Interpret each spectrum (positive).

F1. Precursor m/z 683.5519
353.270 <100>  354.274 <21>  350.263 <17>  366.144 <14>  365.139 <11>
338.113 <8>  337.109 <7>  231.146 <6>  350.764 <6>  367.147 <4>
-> Ion formula probably C38H76NaO8+. This scan alone may not settle the call. Confidence 0.70. Retention 479 s.

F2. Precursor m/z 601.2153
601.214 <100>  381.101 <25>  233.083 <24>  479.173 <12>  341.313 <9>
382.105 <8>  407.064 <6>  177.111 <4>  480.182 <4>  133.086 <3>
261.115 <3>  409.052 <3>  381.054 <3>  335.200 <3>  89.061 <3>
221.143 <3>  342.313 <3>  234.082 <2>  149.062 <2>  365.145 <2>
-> Ion formula probably C25H38NaO15+. The call may need more than this one scan. Confidence 0.57. Retention 435 s.
Peak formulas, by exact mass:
  601.214 = precursor
  261.115 = C15H17O4+
  233.083 = C13H13O4+
  177.111 = C8H17O4+
  133.086 = C6H13O3+
  89.061 = C4H9O2+

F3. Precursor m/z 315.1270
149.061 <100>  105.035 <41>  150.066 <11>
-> Likely Diethylene glycol dibenzoate, O=C(OCCOCCOC(=O)c1ccccc1)c1ccccc1 or a close isomer (C18H18O5, [M+H]+). Confidence 0.89. Retention 477 s.
Chance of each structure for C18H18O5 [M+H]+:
  Diethylene glycol dibenzoate, O=C(OCCOCCOC(=O)c1ccccc1)c1ccccc1, p=0.45
  other, p=0.55
Peak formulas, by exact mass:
  149.061 = C9H9O2+
  105.035 = C7H5O+

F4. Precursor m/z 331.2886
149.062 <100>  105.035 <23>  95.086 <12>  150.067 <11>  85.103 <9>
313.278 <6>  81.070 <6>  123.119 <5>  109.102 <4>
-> Ion formula C19H39O4+; adduct and structure open. This scan alone may not settle the call. Some main peaks are unassigned, so the spectrum may be mixed. Retention 471 s.

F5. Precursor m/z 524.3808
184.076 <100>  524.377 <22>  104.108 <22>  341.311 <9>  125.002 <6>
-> Fragments with one fitting formula: 104.108 C5H14NO+. Possible markers: 104.108 (choline). Formula candidates: C26H54NO9+ 0.55. Retention 429 s.

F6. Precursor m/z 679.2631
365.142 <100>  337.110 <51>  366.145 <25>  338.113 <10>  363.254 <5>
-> Formula candidates: C33H43O15+ 0.25. Retention 428 s.

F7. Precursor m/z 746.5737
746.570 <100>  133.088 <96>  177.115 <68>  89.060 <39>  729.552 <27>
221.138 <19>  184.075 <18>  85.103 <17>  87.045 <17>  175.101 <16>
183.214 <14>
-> Losses from the precursor: NH3 to 729.552. Fragments with one fitting formula: 89.060 C4H9O2+, 87.045 C4H7O2+. Possible markers: 89.060 (polyethylene glycol unit). Retention 440 s.

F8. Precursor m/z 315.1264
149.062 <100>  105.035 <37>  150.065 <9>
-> Likely Diethylene glycol dibenzoate, O=C(OCCOCCOC(=O)c1ccccc1)c1ccccc1 or a close isomer (C18H18O5, [M+H]+). Confidence 0.89. Retention 462 s.
Chance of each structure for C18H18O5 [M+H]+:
  Diethylene glycol dibenzoate, O=C(OCCOCCOC(=O)c1ccccc1)c1ccccc1, p=0.45
  other, p=0.55
Peak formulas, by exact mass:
  149.062 = C9H9O2+
  105.035 = C7H5O+

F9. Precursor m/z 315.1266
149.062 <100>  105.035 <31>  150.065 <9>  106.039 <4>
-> Likely Diethylene glycol dibenzoate, O=C(OCCOCCOC(=O)c1ccccc1)c1ccccc1 or a close isomer (C18H18O5, [M+H]+). Confidence 0.89. Retention 461 s.
Chance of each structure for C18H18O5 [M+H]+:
  Diethylene glycol dibenzoate, O=C(OCCOCCOC(=O)c1ccccc1)c1ccccc1, p=0.45
  other, p=0.55
Peak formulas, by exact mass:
  149.062 = C9H9O2+
  105.035 = C7H5O+

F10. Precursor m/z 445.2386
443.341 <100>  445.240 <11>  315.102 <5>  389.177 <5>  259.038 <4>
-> Ion formula C20H39NaO7P+; adduct and structure open. This ion alone may not settle the call. Some main peaks are unassigned, so the spectrum may be mixed. Retention 451 s.

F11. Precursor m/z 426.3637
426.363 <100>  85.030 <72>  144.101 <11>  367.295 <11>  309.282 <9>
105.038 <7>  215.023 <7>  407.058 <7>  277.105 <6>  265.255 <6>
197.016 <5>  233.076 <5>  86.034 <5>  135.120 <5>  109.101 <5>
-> Ion formula C25H48NO4+; adduct and structure open. Class: Fatty Acyls. This scan alone may not settle the call. Confidence 0.93. Retention 442 s.
Peak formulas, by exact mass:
  426.363 = precursor
  309.282 = C20H37O2+
  265.255 = C18H33O+
  144.101 = C7H14NO2+
  109.101 = C8H13+
  85.030 = C4H5O2+

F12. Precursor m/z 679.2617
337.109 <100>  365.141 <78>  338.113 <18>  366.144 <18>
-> Formula candidates: C33H43O15+ 0.43. Retention 397 s.

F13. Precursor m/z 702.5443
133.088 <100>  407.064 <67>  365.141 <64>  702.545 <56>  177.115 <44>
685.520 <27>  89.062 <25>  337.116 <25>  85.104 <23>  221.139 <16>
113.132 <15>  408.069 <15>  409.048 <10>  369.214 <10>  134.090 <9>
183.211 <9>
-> Ion formula probably C35H76NO12+. Retention 436 s.

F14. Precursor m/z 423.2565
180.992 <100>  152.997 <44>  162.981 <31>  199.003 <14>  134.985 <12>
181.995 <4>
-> Tentatively dibutyl 2-dibutoxyphosphorylbutanedioate, CCCCOC(=O)CC(C(=O)OCCCC)P(=O)(OCCCC)OCCCC (C20H39O7P, [M+H]+). This scan alone may not settle the call. Confidence 0.51. Retention 451 s.
Chance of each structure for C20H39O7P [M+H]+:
  dibutyl 2-dibutoxyphosphorylbutanedioate, CCCCOC(=O)CC(C(=O)OCCCC)P(=O)(OCCCC)OCCCC, p=0.51
  other, p=0.49
Peak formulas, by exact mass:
  180.992 = C4H6O6P+
  134.985 = C3H4O4P+

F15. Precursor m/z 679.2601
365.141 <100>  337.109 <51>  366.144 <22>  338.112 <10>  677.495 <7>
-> Formula candidates: C33H43O15+ 0.38. Retention 463 s.

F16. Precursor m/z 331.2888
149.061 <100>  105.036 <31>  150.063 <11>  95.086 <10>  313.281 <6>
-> Ion formula probably C19H39O4+. This scan alone may not settle the call. Some main peaks are unassigned, so the spectrum may be mixed. Retention 477 s.

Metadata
Organism: Homo sapiens
Acquired on: maXis
Preparation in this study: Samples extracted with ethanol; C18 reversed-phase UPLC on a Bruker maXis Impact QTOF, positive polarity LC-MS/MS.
Run details: material: feces; clinical group: healthy late preterm infant; method: C18 RP-UPLC maXis Impact positive mode
Keywords: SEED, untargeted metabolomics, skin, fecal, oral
